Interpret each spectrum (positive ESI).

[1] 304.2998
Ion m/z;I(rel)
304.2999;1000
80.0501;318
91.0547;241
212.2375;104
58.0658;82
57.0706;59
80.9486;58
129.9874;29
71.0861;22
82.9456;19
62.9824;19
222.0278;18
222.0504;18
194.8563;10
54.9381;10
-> [M]+ of C21H38N; probably Benzododecinium, CCCCCCCCCCCC[N+](C)(C)Cc1ccccc1 or a near isomer. Eluted at 687 s.
Fragment ions: 57.0706 = C4H9+ | 58.0658 = C3H8N+ | 71.0861 = C5H11+ | 80.0501 = C5H6N+ | 91.0547 = C7H7+ | 212.2375 = C14H30N+ | 304.2999 = C21H38N+ (precursor)
Chance of each structure for C21H38N [M]+: Benzododecinium, CCCCCCCCCCCC[N+](C)(C)Cc1ccccc1, p=0.71 | Cetylpyridinium, CCCCCCCCCCCCCCCC[n+]1ccccc1, p=0.06 | something else, p=0.23

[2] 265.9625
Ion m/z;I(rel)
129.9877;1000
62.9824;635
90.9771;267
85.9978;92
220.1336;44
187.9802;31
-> Likely inorganic or metal-containing ion. Eluted at 701 s.

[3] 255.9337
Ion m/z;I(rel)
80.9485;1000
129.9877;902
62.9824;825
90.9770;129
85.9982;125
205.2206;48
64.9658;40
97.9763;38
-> Likely inorganic or metal-containing ion. Eluted at 704 s.

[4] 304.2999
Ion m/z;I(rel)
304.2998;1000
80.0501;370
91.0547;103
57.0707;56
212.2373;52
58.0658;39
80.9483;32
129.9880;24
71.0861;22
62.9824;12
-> [M]+ of C21H38N; probably Benzododecinium, CCCCCCCCCCCC[N+](C)(C)Cc1ccccc1 or a near isomer. Eluted at 704 s.
Fragment ions: 57.0707 = C4H9+ | 58.0658 = C3H8N+ | 71.0861 = C5H11+ | 80.0501 = C5H6N+ | 91.0547 = C7H7+ | 212.2373 = C14H30N+ | 304.2998 = C21H38N+ (precursor)
Chance of each structure for C21H38N [M]+: Benzododecinium, CCCCCCCCCCCC[N+](C)(C)Cc1ccccc1, p=0.71 | Cetylpyridinium, CCCCCCCCCCCCCCCC[n+]1ccccc1, p=0.06 | something else, p=0.23

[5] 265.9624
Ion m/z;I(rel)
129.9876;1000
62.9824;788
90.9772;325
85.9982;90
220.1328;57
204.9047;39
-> Likely inorganic or metal-containing ion. Eluted at 695 s.

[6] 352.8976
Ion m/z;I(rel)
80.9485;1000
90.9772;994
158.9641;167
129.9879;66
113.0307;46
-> Likely inorganic or metal-containing ion. Eluted at 708 s.

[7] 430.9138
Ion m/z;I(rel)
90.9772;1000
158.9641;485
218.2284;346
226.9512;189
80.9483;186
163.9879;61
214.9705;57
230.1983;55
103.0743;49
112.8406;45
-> Reads as salt cluster ion (C6H6O12Na7+). Eluted at 710 s.

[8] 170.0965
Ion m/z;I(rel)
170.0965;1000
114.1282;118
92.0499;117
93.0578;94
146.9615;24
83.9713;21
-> Ion formula C12H12N+; adduct and structure open. Eluted at 701 s.
Fragment ions: 92.0499 = C6H6N+ | 93.0578 = C6H7N+• | 170.0965 = C12H12N+ (precursor)

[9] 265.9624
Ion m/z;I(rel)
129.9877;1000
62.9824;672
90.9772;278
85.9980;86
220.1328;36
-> Likely inorganic or metal-containing ion. Eluted at 712 s.

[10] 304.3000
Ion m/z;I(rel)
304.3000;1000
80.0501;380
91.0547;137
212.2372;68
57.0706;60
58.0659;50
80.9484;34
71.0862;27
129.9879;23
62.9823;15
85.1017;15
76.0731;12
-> [M]+ of C21H38N; probably Benzododecinium, CCCCCCCCCCCC[N+](C)(C)Cc1ccccc1 or a near isomer. Eluted at 698 s.
Fragment ions: 57.0706 = C4H9+ | 58.0659 = C3H8N+ | 71.0862 = C5H11+ | 80.0501 = C5H6N+ | 85.1017 = C6H13+ | 91.0547 = C7H7+ | 212.2372 = C14H30N+ | 304.3000 = C21H38N+ (precursor)
Chance of each structure for C21H38N [M]+: Benzododecinium, CCCCCCCCCCCC[N+](C)(C)Cc1ccccc1, p=0.71 | Cetylpyridinium, CCCCCCCCCCCCCCCC[n+]1ccccc1, p=0.06 | something else, p=0.23

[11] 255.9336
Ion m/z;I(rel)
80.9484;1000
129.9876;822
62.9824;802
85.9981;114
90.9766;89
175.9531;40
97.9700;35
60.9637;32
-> Likely inorganic or metal-containing ion. Eluted at 716 s.

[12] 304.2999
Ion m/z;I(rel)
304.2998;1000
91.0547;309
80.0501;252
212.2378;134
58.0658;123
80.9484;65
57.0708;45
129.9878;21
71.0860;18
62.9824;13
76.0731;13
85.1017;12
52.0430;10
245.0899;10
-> [M]+ of C21H38N; probably Benzododecinium, CCCCCCCCCCCC[N+](C)(C)Cc1ccccc1 or a near isomer. Eluted at 681 s.
Fragment ions: 57.0708 = C4H9+ | 58.0658 = C3H8N+ | 71.0860 = C5H11+ | 80.0501 = C5H6N+ | 91.0547 = C7H7+ | 212.2378 = C14H30N+ | 304.2998 = C21H38N+ (precursor)
Chance of each structure for C21H38N [M]+: Benzododecinium, CCCCCCCCCCCC[N+](C)(C)Cc1ccccc1, p=0.71 | Cetylpyridinium, CCCCCCCCCCCCCCCC[n+]1ccccc1, p=0.06 | something else, p=0.23

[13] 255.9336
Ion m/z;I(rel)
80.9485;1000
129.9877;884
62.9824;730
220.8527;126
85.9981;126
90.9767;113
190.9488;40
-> Likely inorganic or metal-containing ion. Eluted at 709 s.

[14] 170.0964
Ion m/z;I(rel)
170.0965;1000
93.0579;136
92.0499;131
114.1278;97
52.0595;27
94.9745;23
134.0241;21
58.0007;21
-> Ion formula C12H12N+; adduct and structure open. A better scan would help confirm this. Eluted at 713 s.
Fragment ions: 92.0499 = C6H6N+ | 93.0579 = C6H7N+• | 170.0965 = C12H12N+ (precursor)

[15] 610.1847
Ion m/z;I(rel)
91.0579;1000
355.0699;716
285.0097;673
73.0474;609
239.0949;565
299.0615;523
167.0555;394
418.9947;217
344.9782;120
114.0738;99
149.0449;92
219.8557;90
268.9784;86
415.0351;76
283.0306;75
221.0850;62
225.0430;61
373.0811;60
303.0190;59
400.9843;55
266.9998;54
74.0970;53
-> Likely siloxane background ion. Eluted at 698 s.

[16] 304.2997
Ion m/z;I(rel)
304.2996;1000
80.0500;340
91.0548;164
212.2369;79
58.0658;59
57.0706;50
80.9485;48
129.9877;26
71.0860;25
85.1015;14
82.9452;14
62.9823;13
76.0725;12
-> [M]+ of C21H38N; probably Benzododecinium, CCCCCCCCCCCC[N+](C)(C)Cc1ccccc1 or a near isomer. Eluted at 692 s.
Fragment ions: 57.0706 = C4H9+ | 58.0658 = C3H8N+ | 71.0860 = C5H11+ | 80.0500 = C5H6N+ | 85.1015 = C6H13+ | 91.0548 = C7H7+ | 304.2996 = C21H38N+ (precursor)
Chance of each structure for C21H38N [M]+: Benzododecinium, CCCCCCCCCCCC[N+](C)(C)Cc1ccccc1, p=0.71 | Cetylpyridinium, CCCCCCCCCCCCCCCC[n+]1ccccc1, p=0.06 | something else, p=0.23

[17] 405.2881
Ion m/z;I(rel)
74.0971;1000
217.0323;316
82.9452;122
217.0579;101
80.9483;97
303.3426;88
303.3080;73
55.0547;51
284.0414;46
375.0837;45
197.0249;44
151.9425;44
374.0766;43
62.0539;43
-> Low-mass fragments fit 74.0971 C4H12N+, 55.0547 C4H7+. Formula: undetermined. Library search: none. Eluted at 696 s.

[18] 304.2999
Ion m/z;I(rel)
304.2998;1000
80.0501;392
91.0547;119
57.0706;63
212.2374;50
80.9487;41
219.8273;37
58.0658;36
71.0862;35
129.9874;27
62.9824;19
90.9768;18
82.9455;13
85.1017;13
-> [M]+ of C21H38N; probably Benzododecinium, CCCCCCCCCCCC[N+](C)(C)Cc1ccccc1 or a near isomer. Eluted at 709 s.
Fragment ions: 57.0706 = C4H9+ | 58.0658 = C3H8N+ | 71.0862 = C5H11+ | 80.0501 = C5H6N+ | 91.0547 = C7H7+ | 212.2374 = C14H30N+ | 304.2998 = C21H38N+ (precursor)
Chance of each structure for C21H38N [M]+: Benzododecinium, CCCCCCCCCCCC[N+](C)(C)Cc1ccccc1, p=0.70 | Cetylpyridinium, CCCCCCCCCCCCCCCC[n+]1ccccc1, p=0.06 | something else, p=0.24

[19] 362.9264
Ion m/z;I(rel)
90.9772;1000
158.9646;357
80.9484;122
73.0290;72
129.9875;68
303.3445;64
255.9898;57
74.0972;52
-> Reads as salt cluster ion (C5H5O10Na6+). Eluted at 706 s.

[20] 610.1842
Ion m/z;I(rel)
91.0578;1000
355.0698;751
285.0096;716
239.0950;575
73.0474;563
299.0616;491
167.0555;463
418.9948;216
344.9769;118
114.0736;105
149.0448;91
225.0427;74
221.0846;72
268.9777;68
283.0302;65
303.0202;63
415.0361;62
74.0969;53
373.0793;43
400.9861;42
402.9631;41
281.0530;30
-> Likely siloxane background ion. Eluted at 687 s.

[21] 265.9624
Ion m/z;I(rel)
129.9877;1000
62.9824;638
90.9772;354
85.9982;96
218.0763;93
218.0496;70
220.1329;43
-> Likely inorganic or metal-containing ion. Eluted at 707 s.

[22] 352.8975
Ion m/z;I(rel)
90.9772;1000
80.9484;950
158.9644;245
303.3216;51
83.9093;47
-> Likely inorganic or metal-containing ion. Eluted at 714 s.

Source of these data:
Source given for the study: environmental samples
Mass spectrometer: Q Exactive
This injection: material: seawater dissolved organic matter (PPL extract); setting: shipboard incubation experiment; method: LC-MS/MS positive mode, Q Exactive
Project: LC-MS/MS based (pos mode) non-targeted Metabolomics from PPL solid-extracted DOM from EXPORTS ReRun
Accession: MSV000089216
